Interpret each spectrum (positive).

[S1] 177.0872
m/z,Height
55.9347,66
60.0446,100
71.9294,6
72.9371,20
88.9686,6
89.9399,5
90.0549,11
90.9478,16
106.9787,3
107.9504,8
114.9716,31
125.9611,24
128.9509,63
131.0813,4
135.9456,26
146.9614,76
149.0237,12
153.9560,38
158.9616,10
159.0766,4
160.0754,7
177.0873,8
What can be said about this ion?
Composition C6H13N2O4+; not identified further. Possibly formed in the source. Much of the strong signal is not assigned to this ion. Retention 73 s.

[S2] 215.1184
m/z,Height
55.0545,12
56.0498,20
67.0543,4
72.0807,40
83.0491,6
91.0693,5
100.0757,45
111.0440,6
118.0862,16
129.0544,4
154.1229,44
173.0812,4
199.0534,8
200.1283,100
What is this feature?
Composition C13H15N2O+; not identified further. A better scan would help confirm this. Much of the strong signal is not assigned to this ion. Retention 116 s.

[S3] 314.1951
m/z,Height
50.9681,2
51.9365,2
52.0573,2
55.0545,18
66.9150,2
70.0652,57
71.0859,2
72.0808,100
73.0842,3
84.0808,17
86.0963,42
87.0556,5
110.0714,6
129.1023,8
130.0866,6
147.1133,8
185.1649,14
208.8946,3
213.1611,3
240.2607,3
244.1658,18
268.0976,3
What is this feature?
Tentative composition C16H28NO5+. This spectrum alone may not be enough to confirm it. (p = 0.56). Retention 174 s.
Peaks:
- 55.0545: C4H7+

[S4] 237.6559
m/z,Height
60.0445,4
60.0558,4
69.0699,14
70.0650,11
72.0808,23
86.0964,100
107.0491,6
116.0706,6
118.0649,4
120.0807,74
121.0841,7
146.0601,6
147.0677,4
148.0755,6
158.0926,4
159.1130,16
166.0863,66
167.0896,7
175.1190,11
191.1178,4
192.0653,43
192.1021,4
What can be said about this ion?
Unassigned. Retention 179 s.

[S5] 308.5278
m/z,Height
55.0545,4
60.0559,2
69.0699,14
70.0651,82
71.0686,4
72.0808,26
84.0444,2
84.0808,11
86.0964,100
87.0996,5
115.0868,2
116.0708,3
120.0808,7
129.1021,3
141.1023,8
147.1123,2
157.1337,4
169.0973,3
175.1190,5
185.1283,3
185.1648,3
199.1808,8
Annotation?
Small ions: 86.0964 C5H12N+, 84.0808 C5H10N+, 72.0808 C4H10N+, 70.0651 C4H8N+, 69.0699 C5H9+. Commonly read as 86.0964 (leucine or isoleucine immonium), 70.0651 (proline immonium), though other structures fit. Retention 196 s.

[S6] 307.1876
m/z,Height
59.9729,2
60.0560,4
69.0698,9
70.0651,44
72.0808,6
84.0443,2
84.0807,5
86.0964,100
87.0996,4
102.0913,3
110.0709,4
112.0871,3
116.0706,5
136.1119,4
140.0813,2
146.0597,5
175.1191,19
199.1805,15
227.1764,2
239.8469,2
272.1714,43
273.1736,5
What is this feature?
Small ions: 116.0706 C5H10NO2+, 86.0964 C5H12N+, 84.0807 C5H10N+, 72.0808 C4H10N+, 70.0651 C4H8N+, 69.0698 C5H9+. Commonly read as 86.0964 (leucine or isoleucine immonium), 70.0651 (proline immonium), though other structures fit. Retention 198 s.

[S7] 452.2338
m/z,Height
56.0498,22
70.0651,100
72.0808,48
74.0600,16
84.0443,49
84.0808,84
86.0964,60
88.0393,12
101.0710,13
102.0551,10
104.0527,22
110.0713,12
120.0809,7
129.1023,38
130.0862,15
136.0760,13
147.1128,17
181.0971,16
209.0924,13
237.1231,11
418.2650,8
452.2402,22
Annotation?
Small ions: 147.1128 C6H15N2O2+, 136.0760 C8H10NO+, 130.0862 C6H12NO2+, 129.1023 C6H13N2O+, 120.0809 C8H10N+, 110.0713 C5H8N3+, 102.0551 C4H8NO2+, 101.0710 C4H9N2O+, 88.0393 C3H6NO2+, 86.0964 C5H12N+, 84.0808 C5H10N+, 84.0443 C4H6NO+, 74.0600 C3H8NO+, 72.0808 C4H10N+, 70.0651 C4H8N+, 56.0498 C3H6N+. Commonly read as 86.0964 (leucine or isoleucine immonium), 84.0808 (lysine or pipecolate immonium), 84.0443 (glutamate or glutamine fragment), though other structures fit. Retention 202 s.

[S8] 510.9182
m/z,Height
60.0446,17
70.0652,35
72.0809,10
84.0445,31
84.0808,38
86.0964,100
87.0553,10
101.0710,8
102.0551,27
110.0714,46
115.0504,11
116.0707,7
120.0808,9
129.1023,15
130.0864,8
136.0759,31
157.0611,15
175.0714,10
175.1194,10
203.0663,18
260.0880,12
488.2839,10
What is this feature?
Small ions: 157.0611 C6H9N2O3+, 136.0759 C8H10NO+, 130.0864 C6H12NO2+, 129.1023 C6H13N2O+, 120.0808 C8H10N+, 116.0707 C5H10NO2+, 115.0504 C4H7N2O2+, 110.0714 C5H8N3+, 102.0551 C4H8NO2+, 101.0710 C4H9N2O+, 87.0553 C3H7N2O+, 86.0964 C5H12N+, 84.0808 C5H10N+, 84.0445 C4H6NO+, 72.0809 C4H10N+, 70.0652 C4H8N+, 60.0446 C2H6NO+. Commonly read as 136.0759 (tyrosine immonium), 110.0714 (histidine immonium), 86.0964 (leucine or isoleucine immonium), though other structures fit. Retention 212 s.

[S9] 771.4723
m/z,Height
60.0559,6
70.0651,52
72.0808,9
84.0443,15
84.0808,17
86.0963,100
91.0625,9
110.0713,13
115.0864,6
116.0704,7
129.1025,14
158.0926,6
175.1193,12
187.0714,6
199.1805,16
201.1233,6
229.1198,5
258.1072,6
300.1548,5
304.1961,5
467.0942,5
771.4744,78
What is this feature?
Small ions: 158.0926 C6H12N3O2+, 129.1025 C6H13N2O+, 116.0704 C5H10NO2+, 115.0864 C5H11N2O+, 110.0713 C5H8N3+, 86.0963 C5H12N+, 84.0808 C5H10N+, 84.0443 C4H6NO+, 72.0808 C4H10N+, 70.0651 C4H8N+. Commonly read as 86.0963 (leucine or isoleucine immonium), 84.0808 (lysine or pipecolate immonium), 70.0651 (proline immonium), though other structures fit. Retention 225 s.

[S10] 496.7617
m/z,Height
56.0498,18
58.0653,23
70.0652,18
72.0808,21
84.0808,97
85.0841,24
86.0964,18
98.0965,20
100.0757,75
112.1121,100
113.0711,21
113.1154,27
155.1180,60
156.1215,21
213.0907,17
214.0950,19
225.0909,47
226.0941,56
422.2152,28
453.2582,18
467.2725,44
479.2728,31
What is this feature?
Small ions: 155.1180 C8H15N2O+, 113.0711 C5H9N2O+, 112.1121 C7H14N+, 100.0757 C5H10NO+, 98.0965 C6H12N+, 86.0964 C5H12N+, 84.0808 C5H10N+, 72.0808 C4H10N+, 70.0652 C4H8N+, 58.0653 C3H8N+, 56.0498 C3H6N+. Commonly read as 86.0964 (leucine or isoleucine immonium), 84.0808 (lysine or pipecolate immonium), 70.0652 (proline immonium), though other structures fit. Retention 227 s.

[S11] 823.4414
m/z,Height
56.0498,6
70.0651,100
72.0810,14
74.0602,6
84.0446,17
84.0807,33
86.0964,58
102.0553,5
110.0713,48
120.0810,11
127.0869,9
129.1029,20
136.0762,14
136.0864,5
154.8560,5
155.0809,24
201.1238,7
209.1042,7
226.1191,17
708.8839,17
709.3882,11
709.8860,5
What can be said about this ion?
Small ions: 136.0762 C8H10NO+, 129.1029 C6H13N2O+, 127.0869 C6H11N2O+, 120.0810 C8H10N+, 110.0713 C5H8N3+, 102.0553 C4H8NO2+, 86.0964 C5H12N+, 84.0807 C5H10N+, 84.0446 C4H6NO+, 74.0602 C3H8NO+, 72.0810 C4H10N+, 70.0651 C4H8N+, 56.0498 C3H6N+. Commonly read as 110.0713 (histidine immonium), 86.0964 (leucine or isoleucine immonium), 84.0807 (lysine or pipecolate immonium), though other structures fit. Retention 259 s.

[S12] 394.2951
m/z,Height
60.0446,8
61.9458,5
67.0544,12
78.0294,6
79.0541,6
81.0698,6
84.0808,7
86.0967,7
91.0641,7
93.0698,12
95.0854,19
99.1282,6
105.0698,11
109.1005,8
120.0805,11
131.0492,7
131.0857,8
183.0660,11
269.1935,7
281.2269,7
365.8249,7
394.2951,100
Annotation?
Tentative composition C23H40NO4+. (p = 0.72). Retention 259 s.
Peaks:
- 60.0446: C2H6NO+
- 67.0544: C5H7+
- 79.0541: C6H7+
- 81.0698: C6H9+
- 84.0808: C5H10N+
- 86.0967: C5H12N+
- 93.0698: C7H9+
- 95.0854: C7H11+
- 105.0698: C8H9+
- 109.1005: C8H13+
- 120.0805: C8H10N+
- 131.0492: C9H7O+
- 131.0857: C10H11+
- 183.0660: C9H11O4+
- 281.2269: C21H29+
- 394.2951: C23H40NO4+ (precursor)

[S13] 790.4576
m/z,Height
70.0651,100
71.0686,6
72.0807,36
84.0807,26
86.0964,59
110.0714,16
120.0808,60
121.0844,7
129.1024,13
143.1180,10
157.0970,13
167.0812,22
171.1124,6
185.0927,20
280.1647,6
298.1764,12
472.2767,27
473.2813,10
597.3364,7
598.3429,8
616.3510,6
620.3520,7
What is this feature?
Small ions: 167.0812 C8H11N2O2+, 157.0970 C7H13N2O2+, 143.1180 C7H15N2O+, 129.1024 C6H13N2O+, 120.0808 C8H10N+, 110.0714 C5H8N3+, 86.0964 C5H12N+, 84.0807 C5H10N+, 72.0807 C4H10N+, 70.0651 C4H8N+. Commonly read as 120.0808 (phenylalanine immonium), 110.0714 (histidine immonium), 86.0964 (leucine or isoleucine immonium), though other structures fit. Retention 278 s.

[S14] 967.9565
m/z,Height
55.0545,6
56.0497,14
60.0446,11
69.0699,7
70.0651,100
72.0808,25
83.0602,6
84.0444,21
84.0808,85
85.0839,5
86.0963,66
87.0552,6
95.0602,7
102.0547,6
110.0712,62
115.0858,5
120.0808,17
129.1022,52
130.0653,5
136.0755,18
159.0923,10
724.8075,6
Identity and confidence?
Small ions: 159.0923 C10H11N2+, 136.0755 C8H10NO+, 130.0653 C9H8N+, 129.1022 C6H13N2O+, 120.0808 C8H10N+, 110.0712 C5H8N3+, 102.0547 C4H8NO2+, 95.0602 C5H7N2+, 87.0552 C3H7N2O+, 86.0963 C5H12N+, 84.0808 C5H10N+, 84.0444 C4H6NO+, 83.0602 C4H7N2+, 72.0808 C4H10N+, 70.0651 C4H8N+, 69.0699 C5H9+, 60.0446 C2H6NO+, 56.0497 C3H6N+, 55.0545 C4H7+. Commonly read as 136.0755 (tyrosine immonium), 120.0808 (phenylalanine immonium), 110.0712 (histidine immonium), though other structures fit. Retention 282 s.

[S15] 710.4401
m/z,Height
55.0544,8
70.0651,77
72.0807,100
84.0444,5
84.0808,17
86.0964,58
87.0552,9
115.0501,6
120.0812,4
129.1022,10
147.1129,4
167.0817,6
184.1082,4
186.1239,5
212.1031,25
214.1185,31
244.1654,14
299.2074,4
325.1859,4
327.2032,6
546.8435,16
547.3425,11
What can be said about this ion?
Small ions: 167.0817 C8H11N2O2+, 129.1022 C6H13N2O+, 115.0501 C4H7N2O2+, 87.0552 C3H7N2O+, 86.0964 C5H12N+, 84.0808 C5H10N+, 72.0807 C4H10N+, 70.0651 C4H8N+, 55.0544 C4H7+. Commonly read as 86.0964 (leucine or isoleucine immonium), 84.0808 (lysine or pipecolate immonium), 70.0651 (proline immonium), though other structures fit. Retention 285 s.

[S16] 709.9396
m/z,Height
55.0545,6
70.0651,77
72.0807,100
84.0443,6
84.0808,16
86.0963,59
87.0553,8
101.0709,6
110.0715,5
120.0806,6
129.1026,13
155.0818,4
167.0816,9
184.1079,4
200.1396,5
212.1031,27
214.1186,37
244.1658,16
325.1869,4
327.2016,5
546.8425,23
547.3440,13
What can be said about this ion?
Small ions: 167.0816 C8H11N2O2+, 129.1026 C6H13N2O+, 120.0806 C8H10N+, 101.0709 C4H9N2O+, 87.0553 C3H7N2O+, 86.0963 C5H12N+, 84.0808 C5H10N+, 84.0443 C4H6NO+, 72.0807 C4H10N+, 70.0651 C4H8N+, 55.0545 C4H7+. Commonly read as 86.0963 (leucine or isoleucine immonium), 84.0808 (lysine or pipecolate immonium), 70.0651 (proline immonium), though other structures fit. Retention 285 s.

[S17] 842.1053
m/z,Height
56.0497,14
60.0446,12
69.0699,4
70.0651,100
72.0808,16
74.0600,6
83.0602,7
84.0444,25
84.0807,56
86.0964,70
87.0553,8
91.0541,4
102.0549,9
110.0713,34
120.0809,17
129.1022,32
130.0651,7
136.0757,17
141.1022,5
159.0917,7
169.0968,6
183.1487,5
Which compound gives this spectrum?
Small ions: 159.0917 C10H11N2+, 136.0757 C8H10NO+, 130.0651 C9H8N+, 129.1022 C6H13N2O+, 120.0809 C8H10N+, 110.0713 C5H8N3+, 102.0549 C4H8NO2+, 87.0553 C3H7N2O+, 86.0964 C5H12N+, 84.0807 C5H10N+, 84.0444 C4H6NO+, 83.0602 C4H7N2+, 74.0600 C3H8NO+, 72.0808 C4H10N+, 70.0651 C4H8N+, 60.0446 C2H6NO+, 56.0497 C3H6N+. Commonly read as 136.0757 (tyrosine immonium), 120.0809 (phenylalanine immonium), 110.0713 (histidine immonium), though other structures fit. Retention 290 s.

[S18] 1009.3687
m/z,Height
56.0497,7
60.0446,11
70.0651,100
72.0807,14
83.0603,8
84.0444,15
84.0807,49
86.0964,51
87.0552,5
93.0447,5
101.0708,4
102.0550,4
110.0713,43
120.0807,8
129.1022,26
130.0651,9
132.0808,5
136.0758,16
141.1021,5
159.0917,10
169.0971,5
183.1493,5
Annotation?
Small ions: 159.0917 C10H11N2+, 136.0758 C8H10NO+, 130.0651 C9H8N+, 129.1022 C6H13N2O+, 120.0807 C8H10N+, 110.0713 C5H8N3+, 87.0552 C3H7N2O+, 86.0964 C5H12N+, 84.0807 C5H10N+, 84.0444 C4H6NO+, 83.0603 C4H7N2+, 72.0807 C4H10N+, 70.0651 C4H8N+, 60.0446 C2H6NO+, 56.0497 C3H6N+. Commonly read as 136.0758 (tyrosine immonium), 110.0713 (histidine immonium), 86.0964 (leucine or isoleucine immonium), though other structures fit. Retention 291 s.

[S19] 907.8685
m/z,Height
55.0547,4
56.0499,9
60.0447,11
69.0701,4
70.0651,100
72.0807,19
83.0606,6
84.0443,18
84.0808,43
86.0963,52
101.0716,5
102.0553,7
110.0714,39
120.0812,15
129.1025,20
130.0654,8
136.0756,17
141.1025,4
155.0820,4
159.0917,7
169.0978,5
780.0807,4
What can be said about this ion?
Small ions: 159.0917 C10H11N2+, 136.0756 C8H10NO+, 130.0654 C9H8N+, 129.1025 C6H13N2O+, 120.0812 C8H10N+, 110.0714 C5H8N3+, 102.0553 C4H8NO2+, 101.0716 C4H9N2O+, 86.0963 C5H12N+, 84.0808 C5H10N+, 84.0443 C4H6NO+, 83.0606 C4H7N2+, 72.0807 C4H10N+, 70.0651 C4H8N+, 60.0447 C2H6NO+, 56.0499 C3H6N+. Commonly read as 136.0756 (tyrosine immonium), 110.0714 (histidine immonium), 86.0963 (leucine or isoleucine immonium), though other structures fit. Retention 291 s.

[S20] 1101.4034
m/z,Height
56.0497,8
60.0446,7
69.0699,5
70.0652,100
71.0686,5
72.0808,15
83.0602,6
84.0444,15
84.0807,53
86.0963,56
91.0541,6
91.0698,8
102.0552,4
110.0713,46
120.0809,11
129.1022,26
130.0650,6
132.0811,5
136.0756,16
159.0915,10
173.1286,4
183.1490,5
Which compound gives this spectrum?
Small ions: 159.0915 C10H11N2+, 136.0756 C8H10NO+, 130.0650 C9H8N+, 129.1022 C6H13N2O+, 120.0809 C8H10N+, 110.0713 C5H8N3+, 91.0541 C7H7+, 86.0963 C5H12N+, 84.0807 C5H10N+, 84.0444 C4H6NO+, 83.0602 C4H7N2+, 72.0808 C4H10N+, 70.0652 C4H8N+, 60.0446 C2H6NO+, 56.0497 C3H6N+. Commonly read as 136.0756 (tyrosine immonium), 110.0713 (histidine immonium), 86.0963 (leucine or isoleucine immonium), though other structures fit. Retention 291 s.

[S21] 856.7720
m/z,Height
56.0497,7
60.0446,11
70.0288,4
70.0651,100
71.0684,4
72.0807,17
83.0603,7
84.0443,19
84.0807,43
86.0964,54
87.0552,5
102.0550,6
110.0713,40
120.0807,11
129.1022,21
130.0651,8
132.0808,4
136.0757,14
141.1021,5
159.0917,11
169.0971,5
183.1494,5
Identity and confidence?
Small ions: 159.0917 C10H11N2+, 136.0757 C8H10NO+, 130.0651 C9H8N+, 129.1022 C6H13N2O+, 120.0807 C8H10N+, 110.0713 C5H8N3+, 102.0550 C4H8NO2+, 87.0552 C3H7N2O+, 86.0964 C5H12N+, 84.0807 C5H10N+, 84.0443 C4H6NO+, 83.0603 C4H7N2+, 72.0807 C4H10N+, 70.0651 C4H8N+, 60.0446 C2H6NO+, 56.0497 C3H6N+. Commonly read as 110.0713 (histidine immonium), 86.0964 (leucine or isoleucine immonium), 84.0807 (lysine or pipecolate immonium), though other structures fit. Retention 291 s.

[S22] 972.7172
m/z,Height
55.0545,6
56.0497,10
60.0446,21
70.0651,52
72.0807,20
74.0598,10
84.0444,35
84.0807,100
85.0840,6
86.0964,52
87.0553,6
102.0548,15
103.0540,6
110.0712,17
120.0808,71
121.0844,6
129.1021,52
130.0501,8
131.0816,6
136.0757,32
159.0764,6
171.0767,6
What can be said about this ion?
Small ions: 171.0767 C7H11N2O3+, 159.0764 C6H11N2O3+, 136.0757 C8H10NO+, 131.0816 C5H11N2O2+, 130.0501 C5H8NO3+, 129.1021 C6H13N2O+, 120.0808 C8H10N+, 110.0712 C5H8N3+, 103.0540 C8H7+, 102.0548 C4H8NO2+, 87.0553 C3H7N2O+, 86.0964 C5H12N+, 84.0807 C5H10N+, 84.0444 C4H6NO+, 74.0598 C3H8NO+, 72.0807 C4H10N+, 70.0651 C4H8N+, 60.0446 C2H6NO+, 56.0497 C3H6N+, 55.0545 C4H7+. Commonly read as 136.0757 (tyrosine immonium), 120.0808 (phenylalanine immonium), 110.0712 (histidine immonium), though other structures fit. Retention 292 s.

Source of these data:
Organism: Mus musculus
Acquired on: Q Exactive
Study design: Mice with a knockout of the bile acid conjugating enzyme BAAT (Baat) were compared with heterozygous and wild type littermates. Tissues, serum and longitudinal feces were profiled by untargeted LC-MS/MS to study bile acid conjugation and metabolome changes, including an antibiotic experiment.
Sample metadata: extract: 70% methanol; material: cecum
Data set: BAAT knockout mouse metabolome
Tags: Mouse, bile acid, BAAT
